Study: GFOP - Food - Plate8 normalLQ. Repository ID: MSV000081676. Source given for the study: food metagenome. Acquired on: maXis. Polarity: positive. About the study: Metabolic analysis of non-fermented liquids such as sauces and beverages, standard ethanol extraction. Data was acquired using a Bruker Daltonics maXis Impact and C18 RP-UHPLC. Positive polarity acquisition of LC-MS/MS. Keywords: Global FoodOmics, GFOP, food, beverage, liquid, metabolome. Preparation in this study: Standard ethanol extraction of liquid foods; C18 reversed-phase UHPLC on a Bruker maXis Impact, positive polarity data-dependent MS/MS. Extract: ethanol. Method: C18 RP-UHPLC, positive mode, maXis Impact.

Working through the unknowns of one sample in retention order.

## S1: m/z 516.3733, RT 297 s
89.0602: 35 = C4H9O2+
102.0702: 9
133.0866: 100
134.0907: 20
191.1278: 25 = C9H19O4+
192.1344: 10
Which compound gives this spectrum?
Ion formula probably C24H54NO10+. Likely class: Organooxygen compounds. (p = 0.75).
Structure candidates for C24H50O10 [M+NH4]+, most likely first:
0.15 CC(CO)OCC(C)OCC(C)OCC(C)OCC(C)OCC(C)OCCOCCOCCO (in silico)
0.85 not listed

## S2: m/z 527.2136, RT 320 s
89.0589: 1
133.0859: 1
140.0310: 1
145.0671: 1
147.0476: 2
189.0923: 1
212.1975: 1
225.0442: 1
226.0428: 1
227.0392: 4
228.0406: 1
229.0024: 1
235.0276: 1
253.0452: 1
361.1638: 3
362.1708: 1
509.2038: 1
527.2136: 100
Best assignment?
Losses from the precursor: H2O to 509.2038. No confident formula. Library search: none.

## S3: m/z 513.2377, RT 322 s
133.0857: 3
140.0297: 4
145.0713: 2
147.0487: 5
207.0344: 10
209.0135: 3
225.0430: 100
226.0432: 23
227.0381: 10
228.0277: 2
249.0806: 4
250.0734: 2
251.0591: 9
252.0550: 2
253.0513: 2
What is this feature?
Likely siloxane background ion. (p = 0.95)

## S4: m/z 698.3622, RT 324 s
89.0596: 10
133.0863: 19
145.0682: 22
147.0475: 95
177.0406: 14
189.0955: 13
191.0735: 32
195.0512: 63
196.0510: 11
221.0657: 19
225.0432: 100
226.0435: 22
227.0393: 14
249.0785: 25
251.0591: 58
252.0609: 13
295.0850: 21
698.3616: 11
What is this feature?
Small ions: 89.0596 C4H9O2+. No confident formula. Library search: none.

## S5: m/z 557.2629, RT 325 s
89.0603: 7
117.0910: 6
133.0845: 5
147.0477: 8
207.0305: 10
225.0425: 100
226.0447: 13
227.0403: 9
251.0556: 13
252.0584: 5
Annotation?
Likely siloxane background ion. (p = 0.95)

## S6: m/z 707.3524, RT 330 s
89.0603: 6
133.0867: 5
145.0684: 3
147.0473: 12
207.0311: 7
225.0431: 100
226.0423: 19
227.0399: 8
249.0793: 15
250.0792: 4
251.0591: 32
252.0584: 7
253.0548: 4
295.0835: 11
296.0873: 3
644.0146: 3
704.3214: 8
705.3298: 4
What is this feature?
Likely siloxane background ion. (p = 0.95)

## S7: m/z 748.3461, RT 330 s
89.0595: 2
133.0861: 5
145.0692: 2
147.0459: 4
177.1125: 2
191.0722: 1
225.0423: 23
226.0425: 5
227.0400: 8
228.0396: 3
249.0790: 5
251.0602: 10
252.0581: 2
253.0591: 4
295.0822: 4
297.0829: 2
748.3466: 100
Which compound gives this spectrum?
Small ions: 89.0595 C4H9O2+. No confident formula. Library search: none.

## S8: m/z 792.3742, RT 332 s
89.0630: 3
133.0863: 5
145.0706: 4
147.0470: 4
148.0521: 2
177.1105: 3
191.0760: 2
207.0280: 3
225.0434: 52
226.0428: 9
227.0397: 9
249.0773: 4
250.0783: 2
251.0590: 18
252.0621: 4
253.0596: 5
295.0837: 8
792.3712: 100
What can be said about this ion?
Likely siloxane background ion. (p = 0.95)

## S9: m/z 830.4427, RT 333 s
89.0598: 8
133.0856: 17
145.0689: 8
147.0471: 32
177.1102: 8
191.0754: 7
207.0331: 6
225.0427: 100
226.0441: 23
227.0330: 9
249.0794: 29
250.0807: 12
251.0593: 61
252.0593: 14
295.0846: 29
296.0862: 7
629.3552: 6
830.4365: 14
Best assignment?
Small ions: 89.0598 C4H9O2+. No confident formula. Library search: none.

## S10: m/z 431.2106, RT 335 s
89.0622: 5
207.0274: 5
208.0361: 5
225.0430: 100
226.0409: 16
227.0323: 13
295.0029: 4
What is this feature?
Likely siloxane background ion. (p = 0.95)

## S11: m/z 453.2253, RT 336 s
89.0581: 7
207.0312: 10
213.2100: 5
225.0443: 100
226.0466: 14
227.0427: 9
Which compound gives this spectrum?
Likely siloxane background ion. (p = 0.95)

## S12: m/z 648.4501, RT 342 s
85.1014: 18 = C6H13+
89.0598: 49 = C4H9O2+
117.0911: 23 = C6H13O2+
129.1284: 28 = C8H17O+
131.0728: 16
133.0872: 100
134.0881: 11
147.0526: 7
173.1522: 21
177.1131: 57
178.1192: 8
217.1777: 15
221.1375: 14
265.1654: 8 = C12H25O6+
631.4237: 25
632.4293: 10
646.3813: 8
646.8944: 7
What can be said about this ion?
C30H66NO13+; most likely C30H62O13 as [M+NH4]+. No structure assigned. Likely class: Organooxygen compounds. (p = 0.94).
Structure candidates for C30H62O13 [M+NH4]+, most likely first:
0.53 CCCCCCOCCOCCOCCOCCOCCOCCOCCOCCOCCOCCOCCOCCO
0.03 CCC(C)CCOCCOCCOCCOCCOCCOCCOCCOCCOCCOCCOCCOCCO (in silico)
0.44 not listed

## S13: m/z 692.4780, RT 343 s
85.1024: 22
89.0603: 45 = C4H9O2+
117.0913: 17 = C6H13O2+
129.1260: 13
131.0701: 9 = C6H11O3+
133.0860: 100
134.0878: 10
173.1544: 28 = C10H21O2+
175.0955: 11
177.1118: 76
217.1781: 15
221.1380: 14
309.1880: 6
591.3483: 9
675.4556: 30
676.4574: 12
692.4785: 75 = C32H70NO14+ precursor
Annotation?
C32H70NO14+; most likely C32H66O14 as [M+NH4]+. No structure assigned. Likely class: Organooxygen compounds. (p = 0.89).
Structure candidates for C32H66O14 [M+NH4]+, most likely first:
0.16 CCCCCCOCCOCCOCCOCCOCCOCCOCCOCCOCCOCCOCCOCCOCCO (in silico)
0.84 not listed

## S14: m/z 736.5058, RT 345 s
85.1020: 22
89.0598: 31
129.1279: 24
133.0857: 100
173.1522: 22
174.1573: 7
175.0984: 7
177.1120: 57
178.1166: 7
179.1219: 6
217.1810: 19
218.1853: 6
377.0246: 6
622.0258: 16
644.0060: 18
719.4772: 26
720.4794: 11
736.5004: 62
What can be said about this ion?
Small ions: 129.1279 C8H17O+, 89.0598 C4H9O2+. Commonly read as 89.0598 (polyethylene glycol unit), though other structures fit. No confident formula. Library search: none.

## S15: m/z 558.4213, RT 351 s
59.0523: 11
87.0463: 8
89.0587: 7
99.0803: 11 = C6H11O+
115.0749: 16 = C6H11O2+
117.0908: 100 = C6H13O2+
118.0933: 6
133.0871: 12
147.0480: 6
157.1250: 6
175.1333: 93 = C9H19O3+
176.1361: 12
177.1112: 7
195.1367: 7
233.1763: 23
291.2134: 16
541.3918: 8
555.2606: 14
Annotation?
Ion formula probably C27H60NO10+. This ion alone may not settle the call. (p = 0.82)

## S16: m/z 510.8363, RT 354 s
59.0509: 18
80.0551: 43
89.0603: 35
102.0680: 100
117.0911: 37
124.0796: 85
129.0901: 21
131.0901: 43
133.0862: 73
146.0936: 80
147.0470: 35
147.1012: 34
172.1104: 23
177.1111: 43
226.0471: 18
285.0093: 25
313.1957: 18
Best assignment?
Small ions: 117.0911 C6H13O2+, 89.0603 C4H9O2+. Commonly read as 89.0603 (polyethylene glycol unit), though other structures fit. No confident formula. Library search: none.

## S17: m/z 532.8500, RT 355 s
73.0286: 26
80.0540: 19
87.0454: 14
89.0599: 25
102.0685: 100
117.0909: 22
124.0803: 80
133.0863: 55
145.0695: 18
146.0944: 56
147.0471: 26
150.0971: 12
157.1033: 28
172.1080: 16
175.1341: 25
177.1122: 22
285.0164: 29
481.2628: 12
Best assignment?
Small ions: 172.1080 C7H14N3O2+, 117.0909 C6H13O2+, 89.0599 C4H9O2+, 73.0286 C3H5O2+. Commonly read as 89.0599 (polyethylene glycol unit), though other structures fit. No confident formula. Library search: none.

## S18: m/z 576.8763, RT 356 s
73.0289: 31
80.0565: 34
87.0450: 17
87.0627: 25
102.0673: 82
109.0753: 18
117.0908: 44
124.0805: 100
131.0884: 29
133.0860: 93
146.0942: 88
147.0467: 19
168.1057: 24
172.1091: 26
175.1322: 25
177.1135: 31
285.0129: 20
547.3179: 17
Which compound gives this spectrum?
Small ions: 117.0908 C6H13O2+, 73.0289 C3H5O2+. No confident formula. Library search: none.

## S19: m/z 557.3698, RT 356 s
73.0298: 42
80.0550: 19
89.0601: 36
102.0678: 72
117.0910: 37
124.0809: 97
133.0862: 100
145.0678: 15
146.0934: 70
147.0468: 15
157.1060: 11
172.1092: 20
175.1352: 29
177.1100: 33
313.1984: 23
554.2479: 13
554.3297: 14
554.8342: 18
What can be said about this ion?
Small ions: 117.0910 C6H13O2+, 89.0601 C4H9O2+. Commonly read as 89.0601 (polyethylene glycol unit), though other structures fit. No confident formula. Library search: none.

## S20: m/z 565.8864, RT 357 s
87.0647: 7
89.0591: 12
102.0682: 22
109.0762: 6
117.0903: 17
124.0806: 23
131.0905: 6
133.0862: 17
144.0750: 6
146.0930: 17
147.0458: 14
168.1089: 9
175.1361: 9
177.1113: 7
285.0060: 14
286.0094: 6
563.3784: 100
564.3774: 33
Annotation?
Small ions: 109.0762 C6H9N2+. No confident formula. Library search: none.

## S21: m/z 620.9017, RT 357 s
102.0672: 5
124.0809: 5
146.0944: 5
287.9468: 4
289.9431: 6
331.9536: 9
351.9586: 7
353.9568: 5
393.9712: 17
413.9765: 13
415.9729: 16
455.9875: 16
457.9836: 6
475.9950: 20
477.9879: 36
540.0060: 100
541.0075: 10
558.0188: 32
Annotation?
Likely inorganic or metal-containing ion. (p = 0.80)

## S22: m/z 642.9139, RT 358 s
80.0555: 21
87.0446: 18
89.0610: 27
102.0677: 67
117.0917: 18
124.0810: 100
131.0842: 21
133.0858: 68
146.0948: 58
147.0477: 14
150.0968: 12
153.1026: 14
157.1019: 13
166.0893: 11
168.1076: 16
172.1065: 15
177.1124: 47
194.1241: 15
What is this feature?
Small ions: 157.1019 C12H13+, 153.1026 C8H13N2O+, 117.0917 C6H13O2+, 87.0446 C4H7O2+. No confident formula. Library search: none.

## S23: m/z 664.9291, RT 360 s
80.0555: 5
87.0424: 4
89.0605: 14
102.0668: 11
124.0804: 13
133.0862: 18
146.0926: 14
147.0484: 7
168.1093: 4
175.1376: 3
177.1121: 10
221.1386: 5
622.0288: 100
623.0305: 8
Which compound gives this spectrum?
Small ions: 146.0926 C5H12N3O2+. No confident formula. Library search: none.

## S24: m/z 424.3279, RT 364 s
59.0526: 2
81.0707: 7 = C6H9+
97.0653: 7 = C6H9O+
99.0812: 20 = C6H11O+
100.0844: 2
101.0987: 3
115.0758: 41 = C6H11O2+
116.0786: 3
117.0915: 12 = C6H13O2+
131.0020: 3
149.0115: 3
157.1229: 100 = C9H17O2+
158.1268: 9
159.1340: 3
167.0226: 3
175.1317: 6
215.1641: 5 = C12H23O3+
387.2362: 40
Which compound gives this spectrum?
[M+NH4]+ of C21H42O7; best candidate, uncertain: C=CCOCC(C)OCC(C)OCC(C)OCC(C)OCC(C)OCC(C)O. Likely class: Organooxygen compounds. (p = 0.60).
Structure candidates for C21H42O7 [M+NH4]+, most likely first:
0.60 C=CCOCC(C)OCC(C)OCC(C)OCC(C)OCC(C)OCC(C)O
0.40 not listed

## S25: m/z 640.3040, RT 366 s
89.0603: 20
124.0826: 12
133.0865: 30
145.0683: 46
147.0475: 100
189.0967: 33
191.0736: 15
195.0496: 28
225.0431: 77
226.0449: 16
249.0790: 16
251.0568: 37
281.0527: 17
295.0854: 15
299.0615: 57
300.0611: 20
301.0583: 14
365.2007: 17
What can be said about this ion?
Small ions: 89.0603 C4H9O2+. Commonly read as 89.0603 (polyethylene glycol unit), though other structures fit. No confident formula. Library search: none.
